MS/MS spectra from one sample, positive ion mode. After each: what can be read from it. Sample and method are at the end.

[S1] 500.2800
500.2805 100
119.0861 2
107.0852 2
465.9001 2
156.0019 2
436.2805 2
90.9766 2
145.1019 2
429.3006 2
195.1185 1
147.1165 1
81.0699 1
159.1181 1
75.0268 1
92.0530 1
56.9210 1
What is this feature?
C27H43NNaO4S+; most likely C27H43NO4S as [M+Na]+. No structure assigned. Class: Steroids and steroid derivatives. Another ion of the same compound would help confirm this. Retention 270 s.
Assigned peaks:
- 75.0268 C3H7S+
- 81.0699 C6H9+
- 92.0530 C3H10NS+
- 107.0852 C8H11+
- 119.0861 C9H11+
- 145.1019 C11H13+
- 147.1165 C11H15+
- 195.1185 C10H20NaS+
- 429.3006 C27H41O4+
- 500.2805 C27H43NNaO4S+ (precursor)

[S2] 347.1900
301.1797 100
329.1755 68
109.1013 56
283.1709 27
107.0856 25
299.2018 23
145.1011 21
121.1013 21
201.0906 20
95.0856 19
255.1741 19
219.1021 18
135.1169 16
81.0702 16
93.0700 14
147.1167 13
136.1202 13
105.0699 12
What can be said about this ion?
Low-mass fragments fit 147.1167 C11H15+, 145.1011 C11H13+, 135.1169 C10H15+, 121.1013 C9H13+, 109.1013 C8H13+, 107.0856 C8H11+, 105.0699 C8H9+, 95.0856 C7H11+, 93.0700 C7H9+, 81.0702 C6H9+. Retention 271 s.

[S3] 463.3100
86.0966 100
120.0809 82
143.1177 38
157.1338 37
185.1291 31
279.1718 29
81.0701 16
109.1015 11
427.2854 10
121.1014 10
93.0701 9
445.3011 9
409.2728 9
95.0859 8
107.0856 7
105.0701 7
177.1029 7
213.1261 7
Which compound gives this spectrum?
Low-mass fragments fit 157.1338 C8H17N2O+, 121.1014 C9H13+, 120.0809 C8H10N+, 109.1015 C8H13+, 107.0856 C8H11+, 105.0701 C8H9+, 95.0859 C7H11+, 93.0701 C7H9+, 86.0966 C5H12N+, 81.0701 C6H9+. Tentative formulas, best first: C25H43N4O2S+ (score 0.17, explains 86%). Retention 210 s.

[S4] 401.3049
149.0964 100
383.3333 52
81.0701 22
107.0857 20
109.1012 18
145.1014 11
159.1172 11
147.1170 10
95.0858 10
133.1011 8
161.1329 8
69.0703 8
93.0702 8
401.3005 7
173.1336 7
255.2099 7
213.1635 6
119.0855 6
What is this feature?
Likely Inecalcitol, CC(CC#CC(C)(C)O)C1CCC2C(=CC=C3CC(O)CC(O)C3)CCCC21C (C26H40O3, [M+H]+). Retention 358 s.
Structure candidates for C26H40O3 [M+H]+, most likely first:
- Inecalcitol, CC(CC#CC(C)(C)O)C1CCC2C(=CC=C3CC(O)CC(O)C3)CCCC21C 0.72
- something else 0.28
Assigned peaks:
- 69.0703 C5H9+
- 81.0701 C6H9+
- 93.0702 C7H9+
- 95.0858 C7H11+
- 107.0857 C8H11+
- 109.1012 C8H13+
- 119.0855 C9H11+
- 133.1011 C10H13+
- 145.1014 C11H13+
- 147.1170 C11H15+
- 149.0964 C10H13O+
- 159.1172 C12H15+
- 161.1329 C12H17+
- 173.1336 C13H17+
- 213.1635 C16H21+

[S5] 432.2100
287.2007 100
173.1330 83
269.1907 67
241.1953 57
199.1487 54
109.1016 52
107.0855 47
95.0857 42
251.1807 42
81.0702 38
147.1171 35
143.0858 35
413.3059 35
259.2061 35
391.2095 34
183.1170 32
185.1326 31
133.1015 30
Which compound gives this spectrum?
Low-mass fragments fit 173.1330 C13H17+, 147.1171 C11H15+, 143.0858 C11H11+, 133.1015 C10H13+, 109.1016 C8H13+, 107.0855 C8H11+, 95.0857 C7H11+, 81.0702 C6H9+. Tentative formulas, best first: C20H31N3NaO6+ (score 0.15, explains 92%). Retention 234 s.

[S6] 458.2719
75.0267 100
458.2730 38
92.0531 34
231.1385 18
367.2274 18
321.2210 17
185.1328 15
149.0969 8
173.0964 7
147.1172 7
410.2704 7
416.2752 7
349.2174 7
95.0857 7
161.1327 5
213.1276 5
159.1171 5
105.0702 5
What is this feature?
Tentative formulas, best first: C27H40NO3S+ (score 0.69, explains 100%). If right, neutral C27H39NO3S, [M+H]+. If C27H40NO3S+: assigned ions: 410.2704 C26H36NO3+, 367.2274 C24H31O3+, 349.2174 C24H29O2+, 321.2210 C23H29O+, 231.1385 C15H19O2+, 213.1276 C15H17O+, 185.1328 C14H17+, 173.0964 C12H13O+, 161.1327 C12H17+, 159.1171 C12H15+, 149.0969 C10H13O+, 147.1172 C11H15+, 105.0702 C8H9+, 95.0857 C7H11+, 92.0531 C3H10NS+, 75.0267 C3H7S+. Retention 315 s.

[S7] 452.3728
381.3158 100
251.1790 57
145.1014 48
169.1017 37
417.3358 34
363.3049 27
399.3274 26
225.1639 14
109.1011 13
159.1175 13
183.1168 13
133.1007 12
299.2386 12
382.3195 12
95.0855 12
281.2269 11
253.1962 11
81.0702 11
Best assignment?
C27H50NO4+; most likely C27H46O4 as [M+NH4]+. No structure assigned. Class: Steroids and steroid derivatives. Retention 339 s.
Structure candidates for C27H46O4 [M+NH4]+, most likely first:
- CC(CO)CCCC(C)C1CCC2C3C(O)C=C4CC(O)CCC4(C)C3CC(O)C12C 0.08
- 5-Cholestene-3beta,7alpha,12alpha,25-tetrol, CC(CCCC(C)(C)O)C1CCC2C3C(O)C=C4CC(O)CCC4(C)C3CC(O)C12C 0.05
- something else 0.87
Assigned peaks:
- 81.0702 C6H9+
- 95.0855 C7H11+
- 109.1011 C8H13+
- 133.1007 C10H13+
- 145.1014 C11H13+
- 159.1175 C12H15+
- 169.1017 C13H13+
- 183.1168 C14H15+
- 225.1639 C17H21+
- 363.3049 C27H39+
- 381.3158 C27H41O+
- 399.3274 C27H43O2+
- 417.3358 C27H45O3+

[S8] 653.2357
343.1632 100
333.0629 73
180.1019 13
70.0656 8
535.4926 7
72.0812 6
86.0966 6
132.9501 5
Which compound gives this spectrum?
Low-mass fragments fit 86.0966 C5H12N+, 72.0812 C4H10N+, 70.0656 C4H8N+. Retention 220 s.

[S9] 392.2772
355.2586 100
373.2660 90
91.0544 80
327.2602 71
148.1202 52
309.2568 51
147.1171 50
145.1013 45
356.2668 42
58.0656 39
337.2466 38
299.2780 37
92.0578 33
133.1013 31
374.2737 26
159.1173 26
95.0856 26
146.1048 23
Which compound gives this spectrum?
Low-mass fragments fit 159.1173 C12H15+, 147.1171 C11H15+, 145.1013 C11H13+, 133.1013 C10H13+, 95.0856 C7H11+, 91.0544 C7H7+, 58.0656 C3H8N+. Retention 332 s.

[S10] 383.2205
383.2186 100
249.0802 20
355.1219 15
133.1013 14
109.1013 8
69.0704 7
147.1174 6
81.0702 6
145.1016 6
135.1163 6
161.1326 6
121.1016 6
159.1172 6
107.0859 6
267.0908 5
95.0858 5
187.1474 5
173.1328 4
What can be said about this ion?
Low-mass fragments fit 173.1328 C13H17+, 161.1326 C12H17+, 159.1172 C12H15+, 147.1174 C11H15+, 145.1016 C11H13+, 133.1013 C10H13+, 121.1016 C9H13+, 109.1013 C8H13+, 107.0859 C8H11+, 95.0858 C7H11+, 81.0702 C6H9+, 69.0704 C5H9+. Retention 295 s.

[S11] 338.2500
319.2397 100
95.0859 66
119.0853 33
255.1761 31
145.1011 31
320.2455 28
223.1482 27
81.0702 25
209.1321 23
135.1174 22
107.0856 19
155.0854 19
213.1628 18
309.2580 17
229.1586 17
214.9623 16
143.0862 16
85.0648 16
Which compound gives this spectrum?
Low-mass fragments fit 143.0862 C11H11+, 135.1174 C10H15+, 119.0853 C9H11+, 107.0856 C8H11+, 95.0859 C7H11+, 85.0648 C5H9O+, 81.0702 C6H9+. Retention 330 s.

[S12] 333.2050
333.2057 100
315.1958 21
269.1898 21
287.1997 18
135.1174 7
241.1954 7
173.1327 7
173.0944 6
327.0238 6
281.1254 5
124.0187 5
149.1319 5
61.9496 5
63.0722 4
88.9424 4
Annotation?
C20H29O4+; most likely C20H28O4 as [M+H]+. No structure assigned. Retention 365 s.
Assigned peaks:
- 135.1174 C10H15+
- 149.1319 C11H17+
- 173.1327 C13H17+
- 241.1954 C18H25+
- 269.1898 C19H25O+
- 315.1958 C20H27O3+
- 333.2057 C20H29O4+ (precursor)

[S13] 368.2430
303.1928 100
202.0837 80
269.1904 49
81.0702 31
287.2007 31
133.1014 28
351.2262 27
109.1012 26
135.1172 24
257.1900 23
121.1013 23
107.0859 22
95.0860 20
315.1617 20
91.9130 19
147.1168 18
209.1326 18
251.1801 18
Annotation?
Tentative composition C20H34NO5+. Retention 219 s.
Structure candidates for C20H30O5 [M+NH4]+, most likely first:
- CC1C(=O)C23CC(O)C4C(C)(C(=O)O)CCCC4(C)C2(O)CCC1C3 0.07
- CC1C(=O)C23CCC4C(C)(C(=O)O)CCCC4(C)C2(O)CC(O)C1C3 0.05
- CC12CCC3C(C)(CO)C(O)CCC3(C)C1CC(C1=CCOC1=O)O2 0.03
- something else 0.85
Assigned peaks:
- 81.0702 C6H9+
- 95.0860 C7H11+
- 107.0859 C8H11+
- 109.1012 C8H13+
- 121.1013 C9H13+
- 133.1014 C10H13+
- 135.1172 C10H15+
- 147.1168 C11H15+
- 251.1801 C19H23+
- 257.1900 C18H25O+
- 269.1904 C19H25O+
- 287.2007 C19H27O2+

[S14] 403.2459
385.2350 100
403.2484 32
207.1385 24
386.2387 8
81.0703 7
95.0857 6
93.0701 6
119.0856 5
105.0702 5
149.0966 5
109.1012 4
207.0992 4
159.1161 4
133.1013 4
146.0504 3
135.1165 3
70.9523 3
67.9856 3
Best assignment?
C22H36NaO5+; most likely C22H36O5 as [M+Na]+. No structure assigned. Retention 320 s.
Structure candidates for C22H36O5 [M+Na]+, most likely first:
- Limaprost, CCCCC(C)CC(O)C=CC1C(O)CC(=O)C1CCCCC=CC(=O)O 0.15
- 16,16-dimethyl Prostaglandin E2, CCCCC(C)(C)C(O)C=CC1C(O)CC(=O)C1CC=CCCCC(=O)O 0.10
- something else 0.75
Assigned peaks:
- 81.0703 C6H9+
- 93.0701 C7H9+
- 95.0857 C7H11+
- 105.0702 C8H9+
- 109.1012 C8H13+
- 119.0856 C9H11+
- 149.0966 C10H13O+
- 207.0992 C10H16NaO3+
- 207.1385 C13H19O2+
- 385.2350 C22H34NaO4+
- 403.2484 C22H36NaO5+ (precursor)

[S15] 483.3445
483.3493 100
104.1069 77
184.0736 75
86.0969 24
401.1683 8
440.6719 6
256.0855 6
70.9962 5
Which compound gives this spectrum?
Low-mass fragments fit 104.1069 C5H14NO+, 86.0969 C5H12N+. Retention 353 s.

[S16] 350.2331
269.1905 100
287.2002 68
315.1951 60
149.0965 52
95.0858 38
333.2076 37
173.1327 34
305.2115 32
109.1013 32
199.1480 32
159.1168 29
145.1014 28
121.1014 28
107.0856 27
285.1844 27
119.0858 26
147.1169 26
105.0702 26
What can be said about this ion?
Tentative composition C20H32NO4+. Another ion of the same compound would help confirm this. Retention 278 s.
Assigned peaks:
- 95.0858 C7H11+
- 105.0702 C8H9+
- 107.0856 C8H11+
- 109.1013 C8H13+
- 119.0858 C9H11+
- 121.1014 C9H13+
- 145.1014 C11H13+
- 147.1169 C11H15+
- 149.0965 C10H13O+
- 159.1168 C12H15+
- 173.1327 C13H17+
- 199.1480 C15H19+
- 269.1905 C19H25O+
- 285.1844 C19H25O2+
- 287.2002 C19H27O2+
- 305.2115 C19H29O3+
- 315.1951 C20H27O3+
- 333.2076 C20H29O4+

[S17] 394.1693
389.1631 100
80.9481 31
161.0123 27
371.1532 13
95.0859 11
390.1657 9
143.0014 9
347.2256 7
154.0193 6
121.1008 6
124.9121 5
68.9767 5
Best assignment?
Low-mass fragments fit 121.1008 C9H13+, 95.0859 C7H11+. Retention 365 s.

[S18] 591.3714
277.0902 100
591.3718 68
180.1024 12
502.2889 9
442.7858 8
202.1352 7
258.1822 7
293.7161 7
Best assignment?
[M+Na]+ of C28H56O11; best candidate, uncertain: CCCCCCCCCC(=O)OCCOCCOCCOCCOCCOCCOCCOCCOCCO. Another ion of the same compound would help confirm this. Retention 360 s.
Assigned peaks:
- 277.0902 C9H18NaO8+
- 591.3718 C28H56NaO11+ (precursor)

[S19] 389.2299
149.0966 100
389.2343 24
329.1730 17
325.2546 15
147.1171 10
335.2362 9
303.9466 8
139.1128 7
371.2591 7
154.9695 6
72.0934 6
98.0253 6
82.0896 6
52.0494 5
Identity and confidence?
Tentative composition C21H34NaO5+. Another ion of the same compound would help confirm this. Retention 350 s.
Assigned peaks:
- 139.1128 C9H15O+
- 147.1171 C11H15+
- 149.0966 C10H13O+
- 329.1730 C18H26NaO4+
- 389.2343 C21H34NaO5+ (precursor)

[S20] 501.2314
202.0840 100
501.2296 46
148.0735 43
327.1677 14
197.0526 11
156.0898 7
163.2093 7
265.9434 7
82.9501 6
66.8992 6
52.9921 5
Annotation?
Tentative formulas, best first: C23H34N4NaO7+ (score 0.09, explains 68%). Retention 208 s.

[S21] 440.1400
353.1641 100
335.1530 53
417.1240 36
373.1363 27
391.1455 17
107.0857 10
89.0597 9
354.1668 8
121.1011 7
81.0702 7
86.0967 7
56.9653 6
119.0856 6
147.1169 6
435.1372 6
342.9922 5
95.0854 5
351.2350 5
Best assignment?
Low-mass fragments fit 147.1169 C11H15+, 121.1011 C9H13+, 119.0856 C9H11+, 107.0857 C8H11+, 95.0854 C7H11+, 89.0597 C4H9O2+, 86.0967 C5H12N+, 81.0702 C6H9+. Retention 218 s.

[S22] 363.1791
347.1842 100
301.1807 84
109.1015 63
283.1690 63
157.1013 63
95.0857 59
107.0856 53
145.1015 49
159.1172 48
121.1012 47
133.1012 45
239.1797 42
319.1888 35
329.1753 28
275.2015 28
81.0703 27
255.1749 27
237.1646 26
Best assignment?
C20H27O6+; most likely C20H26O6 as [M+H]+. No structure assigned. Retention 223 s.
Assigned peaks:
- 81.0703 C6H9+
- 95.0857 C7H11+
- 107.0856 C8H11+
- 109.1015 C8H13+
- 121.1012 C9H13+
- 133.1012 C10H13+
- 145.1015 C11H13+
- 157.1013 C12H13+
- 159.1172 C12H15+
- 237.1646 C18H21+
- 239.1797 C18H23+
- 255.1749 C18H23O+
- 275.2015 C18H27O2+
- 283.1690 C19H23O2+
- 301.1807 C19H25O3+

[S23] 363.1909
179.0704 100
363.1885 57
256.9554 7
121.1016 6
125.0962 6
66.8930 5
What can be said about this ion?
Low-mass fragments fit 125.0962 C8H13O+, 121.1016 C9H13+. Retention 336 s.

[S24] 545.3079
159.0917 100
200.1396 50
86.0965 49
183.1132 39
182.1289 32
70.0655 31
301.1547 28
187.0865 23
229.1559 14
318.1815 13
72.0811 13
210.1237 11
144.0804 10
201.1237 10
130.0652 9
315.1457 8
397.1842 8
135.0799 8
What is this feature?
C27H41N6O6+; most likely C27H40N6O6 as [M+H]+. No structure assigned. Retention 202 s.
Structure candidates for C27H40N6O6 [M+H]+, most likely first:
- CC(C)CC(NC(=O)C(Cc1c[nH]c2ccccc12)NC(=O)C(NC(=O)C(N)CCC(N)=O)C(C)C)C(=O)O (in silico) 0.11
- CCC(C)C(NC(=O)C(Cc1c[nH]c2ccccc12)NC(=O)C(NC(=O)C(N)CCC(N)=O)C(C)C)C(=O)O (in silico) 0.04
- something else 0.85
Assigned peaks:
- 70.0655 C4H8N+
- 72.0811 C4H10N+
- 86.0965 C5H12N+
- 130.0652 C9H8N+
- 135.0799 C9H11O+
- 144.0804 C10H10N+
- 159.0917 C10H11N2+
- 182.1289 C9H16N3O+
- 183.1132 C9H15N2O2+
- 187.0865 C11H11N2O+
- 200.1396 C9H18N3O2+
- 201.1237 C9H17N2O3+
- 210.1237 C10H16N3O2+
- 229.1559 C11H21N2O3+
- 301.1547 C17H21N2O3+
- 315.1457 C16H19N4O3+
- 318.1815 C17H24N3O3+
- 397.1842 C16H25N6O6+

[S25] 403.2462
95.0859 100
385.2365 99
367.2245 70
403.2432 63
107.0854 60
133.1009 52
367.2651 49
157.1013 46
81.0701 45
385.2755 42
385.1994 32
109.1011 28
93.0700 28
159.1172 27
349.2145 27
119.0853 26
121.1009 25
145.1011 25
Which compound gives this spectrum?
C24H35O5+; most likely C24H34O5 as [M+H]+. No structure assigned. Retention 272 s.
Assigned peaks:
- 81.0701 C6H9+
- 93.0700 C7H9+
- 95.0859 C7H11+
- 107.0854 C8H11+
- 109.1011 C8H13+
- 119.0853 C9H11+
- 121.1009 C9H13+
- 133.1009 C10H13+
- 145.1011 C11H13+
- 157.1013 C12H13+
- 159.1172 C12H15+
- 385.2365 C24H33O4+

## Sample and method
Species: Rattus norvegicus
Acquired on: Q Exactive
Preparation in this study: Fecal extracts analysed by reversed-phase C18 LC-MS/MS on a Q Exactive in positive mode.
Sample metadata: material: feces; treatment: control diet; setting: normal light-dark cycle
Title: ONR Primary - Rat - fecal
Accession: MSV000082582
